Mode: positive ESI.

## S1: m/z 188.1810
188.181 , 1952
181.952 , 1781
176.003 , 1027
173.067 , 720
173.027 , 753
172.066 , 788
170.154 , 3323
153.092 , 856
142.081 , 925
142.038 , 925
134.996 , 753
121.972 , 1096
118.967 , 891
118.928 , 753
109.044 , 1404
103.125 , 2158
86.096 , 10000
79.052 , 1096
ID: Formula: undetermined. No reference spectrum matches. tR 1.0 min.

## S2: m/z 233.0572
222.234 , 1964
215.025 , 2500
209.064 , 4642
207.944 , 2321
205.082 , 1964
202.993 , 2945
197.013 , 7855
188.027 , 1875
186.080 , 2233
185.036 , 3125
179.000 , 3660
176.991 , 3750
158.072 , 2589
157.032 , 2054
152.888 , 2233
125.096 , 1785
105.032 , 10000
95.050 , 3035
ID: Best ion formula, uncertain: C14H10NaO2+. tR 1.1 min.

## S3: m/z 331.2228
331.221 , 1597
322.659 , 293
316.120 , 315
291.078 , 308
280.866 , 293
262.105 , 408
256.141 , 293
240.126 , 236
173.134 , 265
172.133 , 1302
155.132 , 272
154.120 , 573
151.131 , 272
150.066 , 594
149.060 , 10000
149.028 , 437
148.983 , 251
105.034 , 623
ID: Formula candidates: C16H31N2O5+ 0.18. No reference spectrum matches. tR 2.2 min.

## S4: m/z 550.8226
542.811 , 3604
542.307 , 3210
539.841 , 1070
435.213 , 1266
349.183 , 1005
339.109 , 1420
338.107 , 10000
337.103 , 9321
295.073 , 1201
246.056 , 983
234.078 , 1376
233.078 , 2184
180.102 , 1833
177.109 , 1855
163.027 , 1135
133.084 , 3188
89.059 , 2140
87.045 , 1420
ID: Small ions: 89.059 C4H9O2+, 87.045 C4H7O2+. Formula: undetermined. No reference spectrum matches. tR 3.2 min.

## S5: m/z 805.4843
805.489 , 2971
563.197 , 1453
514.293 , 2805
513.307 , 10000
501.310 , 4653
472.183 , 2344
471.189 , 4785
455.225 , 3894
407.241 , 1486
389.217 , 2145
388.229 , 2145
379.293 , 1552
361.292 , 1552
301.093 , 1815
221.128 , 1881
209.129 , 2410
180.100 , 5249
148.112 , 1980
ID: Small ions: 148.112 C10H14N+. Formula: undetermined. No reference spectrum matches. tR 4.2 min.

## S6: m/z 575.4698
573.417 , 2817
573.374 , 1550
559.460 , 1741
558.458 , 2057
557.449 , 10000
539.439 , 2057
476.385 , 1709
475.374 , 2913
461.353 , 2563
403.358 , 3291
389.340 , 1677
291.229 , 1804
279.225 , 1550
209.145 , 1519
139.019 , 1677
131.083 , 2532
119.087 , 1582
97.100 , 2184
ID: Best ion formula, uncertain: C36H63O5+. This scan alone may not settle the call. Some main peaks are unassigned, so the spectrum may be mixed. tR 8.3 min.

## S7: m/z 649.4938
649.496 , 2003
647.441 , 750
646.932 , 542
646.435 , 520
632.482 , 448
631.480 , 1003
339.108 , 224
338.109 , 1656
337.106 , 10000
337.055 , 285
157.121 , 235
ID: Precursor loses H2O to 631.480. Formula candidates: C34H70N2O7P+ 0.45. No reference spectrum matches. tR 8.6 min.

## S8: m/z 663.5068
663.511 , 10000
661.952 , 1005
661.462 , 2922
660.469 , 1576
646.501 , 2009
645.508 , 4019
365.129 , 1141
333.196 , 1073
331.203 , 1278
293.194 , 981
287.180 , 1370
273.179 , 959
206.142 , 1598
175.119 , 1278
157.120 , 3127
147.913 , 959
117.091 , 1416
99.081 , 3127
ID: Small ions: 117.091 C6H13O2+, 99.081 C6H11O+. Formula: undetermined. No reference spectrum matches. tR 8.8 min.

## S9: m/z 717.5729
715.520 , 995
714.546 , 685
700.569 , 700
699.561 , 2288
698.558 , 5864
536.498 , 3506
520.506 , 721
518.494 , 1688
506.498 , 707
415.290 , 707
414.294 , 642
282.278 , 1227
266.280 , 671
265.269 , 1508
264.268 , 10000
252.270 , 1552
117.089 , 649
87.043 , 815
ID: Probably HexCer 34:1;O3, C40H77NO9, as [M+H]+. The selected precursor is its M+1 isotope peak. Estimated probability 0.76. tR 8.8 min.

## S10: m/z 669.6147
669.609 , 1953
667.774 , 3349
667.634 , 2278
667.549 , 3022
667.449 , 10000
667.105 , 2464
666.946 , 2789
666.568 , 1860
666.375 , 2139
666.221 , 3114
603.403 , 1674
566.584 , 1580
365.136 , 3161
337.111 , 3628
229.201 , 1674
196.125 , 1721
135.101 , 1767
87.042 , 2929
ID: Small ions: 135.101 C6H15O3+. Formula: undetermined. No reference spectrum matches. tR 10.6 min.

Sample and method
Species: Homo sapiens
Instrument: maXis
Material: feces
Title: Danone fermentation study
